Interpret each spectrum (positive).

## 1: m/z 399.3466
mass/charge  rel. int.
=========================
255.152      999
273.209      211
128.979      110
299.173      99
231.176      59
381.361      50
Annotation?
Composition C24H47O4+; not identified further. This scan alone may not settle the call. Much of the strong signal is not assigned to this ion. Elutes at 2374 s.

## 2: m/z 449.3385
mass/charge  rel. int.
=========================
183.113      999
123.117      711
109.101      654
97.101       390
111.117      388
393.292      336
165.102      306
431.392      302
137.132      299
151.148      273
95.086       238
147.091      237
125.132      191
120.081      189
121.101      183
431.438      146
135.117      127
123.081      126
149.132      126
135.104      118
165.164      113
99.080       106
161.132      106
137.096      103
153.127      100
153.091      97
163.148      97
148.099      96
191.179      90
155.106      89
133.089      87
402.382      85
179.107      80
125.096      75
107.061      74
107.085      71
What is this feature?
By mass alone: 165.164 C12H21+, 163.148 C12H19+, 161.132 C12H17+, 151.148 C11H19+, 149.132 C11H17+, 147.091 C9H11N2+, 137.132 C10H17+, 135.117 C10H15+, 125.132 C9H17+, 125.096 C8H13O+, 123.117 C9H15+, 123.081 C8H11O+, 121.101 C9H13+, 120.081 C8H10N+, 111.117 C8H15+, 109.101 C8H13+, 107.085 C8H11+, 97.101 C7H13+, 95.086 C7H11+. Candidate ion formulas, none certain: C26H45N2O4+, score 0.18. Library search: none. Elutes at 2383 s.

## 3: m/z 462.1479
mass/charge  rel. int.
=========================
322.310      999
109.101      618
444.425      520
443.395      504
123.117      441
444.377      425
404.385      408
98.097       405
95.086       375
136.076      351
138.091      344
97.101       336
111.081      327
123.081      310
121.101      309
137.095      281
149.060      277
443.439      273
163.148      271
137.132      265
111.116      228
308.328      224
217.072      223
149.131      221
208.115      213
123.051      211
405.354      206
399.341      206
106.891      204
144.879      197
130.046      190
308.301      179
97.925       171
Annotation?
By mass alone: 163.148 C12H19+, 137.132 C10H17+, 123.117 C9H15+, 121.101 C9H13+, 111.116 C8H15+, 111.081 C7H11O+, 109.101 C8H13+, 98.097 C6H12N+, 97.101 C7H13+, 95.086 C7H11+. No formula scored well. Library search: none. Elutes at 2381 s.

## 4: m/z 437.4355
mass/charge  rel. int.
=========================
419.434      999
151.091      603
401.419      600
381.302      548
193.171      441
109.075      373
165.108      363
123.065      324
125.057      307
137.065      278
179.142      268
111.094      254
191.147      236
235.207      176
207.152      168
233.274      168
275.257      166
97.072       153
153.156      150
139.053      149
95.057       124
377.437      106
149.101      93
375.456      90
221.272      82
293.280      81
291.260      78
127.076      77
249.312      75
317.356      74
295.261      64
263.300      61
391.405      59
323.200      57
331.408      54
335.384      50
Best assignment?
Ion formula probably C29H57O2+. This scan alone may not settle the call. Much of the strong signal is not assigned to this ion. Elutes at 2388 s.

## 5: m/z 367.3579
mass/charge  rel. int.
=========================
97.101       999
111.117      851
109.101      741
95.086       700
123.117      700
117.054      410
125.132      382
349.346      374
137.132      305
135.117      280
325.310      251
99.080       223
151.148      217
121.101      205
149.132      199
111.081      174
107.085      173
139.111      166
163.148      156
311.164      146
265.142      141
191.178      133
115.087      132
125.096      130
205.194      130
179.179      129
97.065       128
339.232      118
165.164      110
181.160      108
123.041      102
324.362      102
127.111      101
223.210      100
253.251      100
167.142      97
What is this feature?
Tentatively the lipid FA 24:1 (C24H46O2, [M+H]+). This scan alone may not settle the call. Elutes at 2409 s.
Fragment ions: m/z 95.086 C7H11+; m/z 97.065 C6H9O+; m/z 97.101 C7H13+; m/z 99.080 C6H11O+; m/z 107.085 C8H11+; m/z 109.101 C8H13+; m/z 111.081 C7H11O+; m/z 111.117 C8H15+; m/z 121.101 C9H13+; m/z 123.117 C9H15+; m/z 125.096 C8H13O+; m/z 125.132 C9H17+; m/z 127.111 C8H15O+; m/z 135.117 C10H15+; m/z 137.132 C10H17+; m/z 139.111 C9H15O+; m/z 149.132 C11H17+; m/z 151.148 C11H19+; m/z 163.148 C12H19+; m/z 165.164 C12H21+; m/z 179.179 C13H23+; m/z 181.160 C12H21O+; m/z 253.251 C17H33O+; m/z 325.310 C21H41O2+ (C3H6 lost); m/z 349.346 C24H45O+ (H2O lost)

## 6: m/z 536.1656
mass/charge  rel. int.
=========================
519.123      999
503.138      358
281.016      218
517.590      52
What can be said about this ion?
Reads as siloxane background ion. This scan alone may not settle the call. Elutes at 2407 s.

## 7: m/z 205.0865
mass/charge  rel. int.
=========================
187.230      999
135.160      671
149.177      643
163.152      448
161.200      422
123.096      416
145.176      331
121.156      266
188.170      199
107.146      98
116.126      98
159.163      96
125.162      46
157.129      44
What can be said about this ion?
Composition C12H13O3+; not identified further. This scan alone may not settle the call. Much of the strong signal is not assigned to this ion. Elutes at 2383 s.

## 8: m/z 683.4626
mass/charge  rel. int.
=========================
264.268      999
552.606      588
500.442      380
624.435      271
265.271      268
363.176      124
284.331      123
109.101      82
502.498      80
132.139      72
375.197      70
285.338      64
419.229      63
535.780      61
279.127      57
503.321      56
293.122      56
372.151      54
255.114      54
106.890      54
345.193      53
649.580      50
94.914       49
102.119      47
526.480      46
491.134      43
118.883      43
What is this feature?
By mass alone: 132.139 C7H18NO+, 109.101 C8H13+. No formula scored well. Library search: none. Elutes at 2396 s.

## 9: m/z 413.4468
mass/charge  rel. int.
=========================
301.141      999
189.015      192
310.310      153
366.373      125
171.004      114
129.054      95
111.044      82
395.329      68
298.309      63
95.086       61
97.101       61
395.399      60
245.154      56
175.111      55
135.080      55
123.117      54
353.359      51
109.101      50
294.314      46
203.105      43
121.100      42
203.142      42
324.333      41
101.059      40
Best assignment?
By mass alone: 123.117 C9H15+, 109.101 C8H13+, 97.101 C7H13+, 95.086 C7H11+. No formula scored well. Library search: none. Elutes at 2424 s.

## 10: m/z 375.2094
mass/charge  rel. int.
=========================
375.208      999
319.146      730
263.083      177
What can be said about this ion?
Losses from the precursor: C4H8 to 319.146. Candidate ion formulas, none certain: C21H31N2O2S+, score 0.27. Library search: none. Elutes at 2411 s.

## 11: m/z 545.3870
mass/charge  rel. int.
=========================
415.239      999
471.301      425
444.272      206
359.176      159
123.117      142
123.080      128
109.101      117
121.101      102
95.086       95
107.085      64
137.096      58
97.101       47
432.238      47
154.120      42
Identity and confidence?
By mass alone: 123.117 C9H15+, 121.101 C9H13+, 109.101 C8H13+, 107.085 C8H11+, 95.086 C7H11+. No formula scored well. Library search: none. Elutes at 2398 s.

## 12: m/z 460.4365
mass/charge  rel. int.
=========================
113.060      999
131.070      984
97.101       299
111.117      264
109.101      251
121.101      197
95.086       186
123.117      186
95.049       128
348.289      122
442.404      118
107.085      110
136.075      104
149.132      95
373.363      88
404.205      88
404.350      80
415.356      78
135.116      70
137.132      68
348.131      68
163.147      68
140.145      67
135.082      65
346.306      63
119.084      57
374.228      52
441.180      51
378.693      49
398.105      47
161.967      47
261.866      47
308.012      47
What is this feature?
Candidate ion formulas, none certain: C27H58NO4+, score 0.65. If C27H58NO4+: peaks explained: 163.147 C12H19+, 149.132 C11H17+, 137.132 C10H17+, 135.116 C10H15+, 131.070 C6H11O3+, 123.117 C9H15+, 121.101 C9H13+, 113.060 C6H9O2+, 111.117 C8H15+, 109.101 C8H13+, 107.085 C8H11+, 97.101 C7H13+, 95.086 C7H11+, 95.049 C6H7O+. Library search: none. Elutes at 2390 s.

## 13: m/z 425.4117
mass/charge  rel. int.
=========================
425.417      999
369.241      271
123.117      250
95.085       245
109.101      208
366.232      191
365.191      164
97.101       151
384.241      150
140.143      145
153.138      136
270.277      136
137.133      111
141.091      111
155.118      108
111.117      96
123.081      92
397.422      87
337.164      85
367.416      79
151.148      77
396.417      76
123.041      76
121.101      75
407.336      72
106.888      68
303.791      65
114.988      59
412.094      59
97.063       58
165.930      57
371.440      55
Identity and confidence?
By mass alone: 155.118 C8H15N2O+, 153.138 C9H17N2+, 151.148 C11H19+, 140.143 C9H18N+, 137.133 C10H17+, 123.117 C9H15+, 123.081 C8H11O+, 121.101 C9H13+, 111.117 C8H15+, 109.101 C8H13+, 97.101 C7H13+, 95.085 C7H11+. No formula scored well. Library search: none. Elutes at 2399 s.

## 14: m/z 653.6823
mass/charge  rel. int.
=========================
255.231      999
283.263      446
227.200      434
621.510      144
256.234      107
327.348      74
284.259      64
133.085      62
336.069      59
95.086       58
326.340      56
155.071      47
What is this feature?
Candidate ion formulas, none certain: C43H89O3+, score 0.69. Top candidate: [M+H]+ of C43H88O3. If C43H89O3+: fragments: 283.263 C18H35O2+, 255.231 C16H31O2+, 227.200 C14H27O2+, 95.086 C7H11+. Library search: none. Elutes at 2435 s.

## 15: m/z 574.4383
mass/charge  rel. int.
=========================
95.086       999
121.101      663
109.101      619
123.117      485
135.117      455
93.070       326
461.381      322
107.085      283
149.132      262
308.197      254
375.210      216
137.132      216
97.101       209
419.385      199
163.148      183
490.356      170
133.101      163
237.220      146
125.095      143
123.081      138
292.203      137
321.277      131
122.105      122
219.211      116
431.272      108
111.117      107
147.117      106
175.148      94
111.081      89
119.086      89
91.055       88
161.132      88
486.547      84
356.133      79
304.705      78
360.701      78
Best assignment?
By mass alone: 163.148 C12H19+, 149.132 C11H17+, 147.117 C11H15+, 137.132 C10H17+, 135.117 C10H15+, 133.101 C10H13+, 123.117 C9H15+, 123.081 C8H11O+, 121.101 C9H13+, 119.086 C9H11+, 111.117 C8H15+, 109.101 C8H13+, 107.085 C8H11+, 97.101 C7H13+, 95.086 C7H11+, 93.070 C7H9+, 91.055 C7H7+. No formula scored well. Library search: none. Elutes at 2404 s.

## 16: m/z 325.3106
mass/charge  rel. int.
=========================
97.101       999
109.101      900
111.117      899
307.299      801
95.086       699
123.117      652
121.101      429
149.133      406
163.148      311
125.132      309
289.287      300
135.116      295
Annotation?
Likely formula C21H40O2 ([M+H]+, ion C21H41O2+). Elutes at 2397 s.
Fragment ions: m/z 95.086 C7H11+; m/z 97.101 C7H13+; m/z 109.101 C8H13+; m/z 111.117 C8H15+; m/z 121.101 C9H13+; m/z 123.117 C9H15+; m/z 125.132 C9H17+; m/z 135.116 C10H15+; m/z 149.133 C11H17+; m/z 163.148 C12H19+; m/z 289.287 C21H37+ (2 H2O lost); m/z 307.299 C21H39O+ (H2O lost)

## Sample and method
Sample origin: Homo sapiens
Acquired on: LTQ Orbitrap Velos
Treatment: icMERS-CoV infection
Method: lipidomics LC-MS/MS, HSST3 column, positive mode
Time: 36 h
Material: primary lung fibroblasts
Dataset: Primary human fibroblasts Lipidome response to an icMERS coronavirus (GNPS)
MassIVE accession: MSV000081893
